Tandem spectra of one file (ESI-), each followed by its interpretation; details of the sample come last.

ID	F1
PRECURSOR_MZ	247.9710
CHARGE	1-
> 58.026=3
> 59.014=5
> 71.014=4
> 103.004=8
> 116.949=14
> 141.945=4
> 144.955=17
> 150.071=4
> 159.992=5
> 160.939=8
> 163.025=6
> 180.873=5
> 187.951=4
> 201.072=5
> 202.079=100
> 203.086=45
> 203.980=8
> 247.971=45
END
Low-mass fragments fit 103.004 C3H3O4-. No formula scored well. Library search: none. Retention 452 s. CE 33.

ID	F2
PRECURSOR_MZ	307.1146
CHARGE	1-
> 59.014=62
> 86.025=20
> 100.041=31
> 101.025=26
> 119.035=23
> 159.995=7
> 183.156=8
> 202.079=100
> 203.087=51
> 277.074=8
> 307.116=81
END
Ion formula probably C11H19N2O8-. Retention 457 s. CE 33.
Peak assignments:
59.014 = C2H3O2-
86.025 = C3H4NO2-
100.041 = C4H6NO2-
101.025 = C4H5O3-
119.035 = C4H7O4-
307.116 = precursor

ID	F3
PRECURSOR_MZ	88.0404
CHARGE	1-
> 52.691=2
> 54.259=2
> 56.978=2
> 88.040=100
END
Ion formula probably C3H6NO2-. Possibly formed in the source. Retention 455 s. CE 33.

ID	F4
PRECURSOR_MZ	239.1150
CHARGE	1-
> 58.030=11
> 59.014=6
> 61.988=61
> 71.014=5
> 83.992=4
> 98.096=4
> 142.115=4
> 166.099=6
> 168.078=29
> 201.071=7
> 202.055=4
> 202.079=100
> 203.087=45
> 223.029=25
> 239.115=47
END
The ion is C10H15N4O3-. Some main peaks are unassigned, so the spectrum may be mixed. Retention 451 s. CE 33.

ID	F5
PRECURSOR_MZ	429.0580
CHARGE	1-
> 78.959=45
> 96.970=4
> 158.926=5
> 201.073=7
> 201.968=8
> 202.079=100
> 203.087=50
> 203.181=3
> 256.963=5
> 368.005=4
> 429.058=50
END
Likely copper adduct ion: CuC13H22N2O10-. Retention 465 s. CE 33.

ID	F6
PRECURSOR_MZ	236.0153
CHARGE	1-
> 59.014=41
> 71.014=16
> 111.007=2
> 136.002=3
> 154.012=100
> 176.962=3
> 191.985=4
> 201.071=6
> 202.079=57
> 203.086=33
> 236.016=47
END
Likely salt cluster ion: C6H6NO4F3Na-. Retention 449 s. CE 33.

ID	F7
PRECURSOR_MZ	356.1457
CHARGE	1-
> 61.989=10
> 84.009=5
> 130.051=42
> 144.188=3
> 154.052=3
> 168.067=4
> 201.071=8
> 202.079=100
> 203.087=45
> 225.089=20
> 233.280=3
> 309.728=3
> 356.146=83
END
Low-mass fragments fit 130.051 C5H8NO3-, 84.009 C3H2NO2-. Candidate ion formulas, none certain: C17H27NO3PS- 0.10. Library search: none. Retention 466 s. CE 33.

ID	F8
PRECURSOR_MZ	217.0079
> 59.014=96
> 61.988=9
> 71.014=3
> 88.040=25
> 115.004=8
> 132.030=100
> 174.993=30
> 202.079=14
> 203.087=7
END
No formula scored well. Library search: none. The spectrum may be mixed. Retention 450 s. CE 33.

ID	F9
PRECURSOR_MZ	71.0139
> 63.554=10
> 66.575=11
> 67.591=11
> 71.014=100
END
Ion formula probably C3H3O2-. A better scan would help confirm this. Retention 454 s. CE 33.

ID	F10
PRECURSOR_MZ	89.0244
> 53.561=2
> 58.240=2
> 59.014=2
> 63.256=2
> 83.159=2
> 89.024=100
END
Ion formula probably C3H5O3-. Possibly formed in the source. Retention 452 s. CE 33.

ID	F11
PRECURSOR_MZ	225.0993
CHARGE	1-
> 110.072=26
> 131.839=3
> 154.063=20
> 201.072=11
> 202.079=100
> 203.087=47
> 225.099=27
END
The ion is C9H13N4O3-. Some main peaks are unassigned, so the spectrum may be mixed. Retention 454 s. CE 33.

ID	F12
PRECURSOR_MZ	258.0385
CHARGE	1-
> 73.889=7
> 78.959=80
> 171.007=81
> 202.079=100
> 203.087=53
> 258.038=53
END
Likely formula C6H14NO8P ([M-H]-, ion C6H13NO8P-). Likely class: Glycerophospholipids. Retention 457 s. CE 33.
Structure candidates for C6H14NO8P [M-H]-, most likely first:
45% glycero-3-phosphoserine, NC(COP(=O)(O)OCC(O)CO)C(=O)O
55% other
Peak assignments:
78.959 = O3P-
171.007 = C3H8O6P- (C3H5NO2 lost)
258.038 = precursor

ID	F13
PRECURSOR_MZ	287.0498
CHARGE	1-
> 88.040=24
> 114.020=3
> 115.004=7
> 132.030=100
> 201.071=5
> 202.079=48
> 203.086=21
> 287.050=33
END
Low-mass fragments fit 115.004 C4H3O4-, 88.040 C3H6NO2-. No formula scored well. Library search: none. Retention 450 s. CE 33.

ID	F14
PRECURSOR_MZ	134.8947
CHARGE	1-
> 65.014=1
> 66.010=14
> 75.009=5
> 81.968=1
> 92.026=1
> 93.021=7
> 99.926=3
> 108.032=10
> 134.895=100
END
No formula scored well. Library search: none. Retention 457 s. CE 33.

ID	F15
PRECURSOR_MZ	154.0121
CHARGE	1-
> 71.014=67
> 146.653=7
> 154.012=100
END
[M+Na-2H]- of C4H7NO4, probably Aspartic acid, NC(CC(=O)O)C(=O)O. Likely class: Carboxylic acids and derivatives. This ion alone may not settle the call. Retention 452 s. CE 33.
Peak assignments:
71.014 = C3H3O2- (CH2NNaO2 lost)
154.012 = precursor

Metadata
Acquired on: Thermo Orbitrap Exploris 120
Study design: Tests whether loss of TIGAR in intestinal epithelium changes glycolysis and pentose phosphate pathway metabolites in mouse colon. Colon tissue from floxed control and epithelium-specific TIGAR knockout mice was compared with and without DSS-induced colitis, 3 mice per group.
Preparation in this study: 25 mg colon homogenized in cold 80% methanol, dried, reconstituted; HILIC (BEH Amide) LC on Orbitrap Exploris 120, negative ESI, m/z 70-1050; pooled QC injected every 10 runs.
Run details: run type: pooled QC; chromatography: HILIC; ACQUITY UPLC BEH Amide (150 x 2.1 mm, 1.7 μm); material: Colon
Project: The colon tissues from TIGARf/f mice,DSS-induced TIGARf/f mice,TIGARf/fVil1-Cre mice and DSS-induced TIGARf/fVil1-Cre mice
